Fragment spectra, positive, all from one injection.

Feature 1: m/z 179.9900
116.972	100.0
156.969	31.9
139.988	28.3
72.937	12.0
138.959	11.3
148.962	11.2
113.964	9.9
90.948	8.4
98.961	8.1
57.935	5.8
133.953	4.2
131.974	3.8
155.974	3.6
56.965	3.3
Likely inorganic or metal-containing ion. (p = 0.80). Retention 715 s.

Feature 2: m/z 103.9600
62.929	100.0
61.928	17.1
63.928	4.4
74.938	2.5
Likely inorganic or metal-containing ion. (p = 0.80). Retention 712 s.

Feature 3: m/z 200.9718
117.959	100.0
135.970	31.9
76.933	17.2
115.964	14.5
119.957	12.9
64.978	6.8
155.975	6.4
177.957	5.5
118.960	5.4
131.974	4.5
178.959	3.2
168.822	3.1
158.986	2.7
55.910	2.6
Likely inorganic or metal-containing ion. (p = 0.80). Retention 714 s.

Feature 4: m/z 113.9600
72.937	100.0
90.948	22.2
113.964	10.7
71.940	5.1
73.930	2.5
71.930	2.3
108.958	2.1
Likely inorganic or metal-containing ion. (p = 0.80). Retention 714 s.

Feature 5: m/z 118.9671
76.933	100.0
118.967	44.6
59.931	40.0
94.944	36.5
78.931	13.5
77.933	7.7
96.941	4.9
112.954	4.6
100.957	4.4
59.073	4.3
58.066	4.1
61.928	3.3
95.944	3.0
Likely inorganic or metal-containing ion. (p = 0.80). Retention 713 s.

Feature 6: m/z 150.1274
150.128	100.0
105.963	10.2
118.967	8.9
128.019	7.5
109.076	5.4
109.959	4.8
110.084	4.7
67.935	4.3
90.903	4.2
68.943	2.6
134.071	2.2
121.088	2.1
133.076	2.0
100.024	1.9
Best ion formula, uncertain: C10H16N+. Retention 714 s.

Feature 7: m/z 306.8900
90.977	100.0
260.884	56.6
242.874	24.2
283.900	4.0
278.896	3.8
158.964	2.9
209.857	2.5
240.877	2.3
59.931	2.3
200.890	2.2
Likely inorganic or metal-containing ion. (p = 0.80). Retention 713 s.

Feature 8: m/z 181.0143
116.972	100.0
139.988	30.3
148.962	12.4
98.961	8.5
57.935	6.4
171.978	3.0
Likely inorganic or metal-containing ion. (p = 0.80). Retention 712 s.

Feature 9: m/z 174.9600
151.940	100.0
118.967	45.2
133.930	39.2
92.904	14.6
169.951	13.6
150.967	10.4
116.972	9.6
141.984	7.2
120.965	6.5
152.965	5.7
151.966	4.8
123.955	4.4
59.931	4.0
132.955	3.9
Likely inorganic or metal-containing ion. (p = 0.80). Retention 713 s.

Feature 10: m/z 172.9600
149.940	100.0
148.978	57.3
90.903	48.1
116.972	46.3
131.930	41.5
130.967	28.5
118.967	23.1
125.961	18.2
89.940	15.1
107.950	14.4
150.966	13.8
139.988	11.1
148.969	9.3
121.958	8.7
Likely inorganic or metal-containing ion. (p = 0.80). Retention 715 s.

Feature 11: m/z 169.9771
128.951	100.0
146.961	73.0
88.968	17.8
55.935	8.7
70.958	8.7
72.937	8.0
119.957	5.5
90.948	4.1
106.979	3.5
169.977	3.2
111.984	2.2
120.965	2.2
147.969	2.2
Likely inorganic or metal-containing ion. (p = 0.80). Retention 714 s.

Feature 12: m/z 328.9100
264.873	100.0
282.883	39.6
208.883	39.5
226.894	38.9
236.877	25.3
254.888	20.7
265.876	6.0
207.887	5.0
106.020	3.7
Likely inorganic or metal-containing ion. (p = 0.80). Retention 715 s.

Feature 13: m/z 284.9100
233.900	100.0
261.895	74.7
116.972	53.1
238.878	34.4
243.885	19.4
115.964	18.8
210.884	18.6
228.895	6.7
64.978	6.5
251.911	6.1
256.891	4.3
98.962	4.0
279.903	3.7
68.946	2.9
Likely inorganic or metal-containing ion. (p = 0.80). Retention 713 s.

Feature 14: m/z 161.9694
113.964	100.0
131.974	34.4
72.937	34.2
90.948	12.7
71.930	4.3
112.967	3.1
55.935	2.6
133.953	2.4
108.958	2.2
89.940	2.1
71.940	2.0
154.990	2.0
Likely inorganic or metal-containing ion. (p = 0.80). Retention 714 s.

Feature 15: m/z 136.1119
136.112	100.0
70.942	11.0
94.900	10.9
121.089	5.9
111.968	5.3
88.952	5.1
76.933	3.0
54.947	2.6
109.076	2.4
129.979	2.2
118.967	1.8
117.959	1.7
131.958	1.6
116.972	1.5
Best ion formula, uncertain: C9H14N+. Retention 714 s.

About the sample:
Sample origin: Rattus norvegicus
MS platform: Q Exactive
Method: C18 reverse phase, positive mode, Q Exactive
Material: cecum
Setting: site MI
Extract: 50% MeOH
Project: CMI - SEED - Cecum Metabolomics
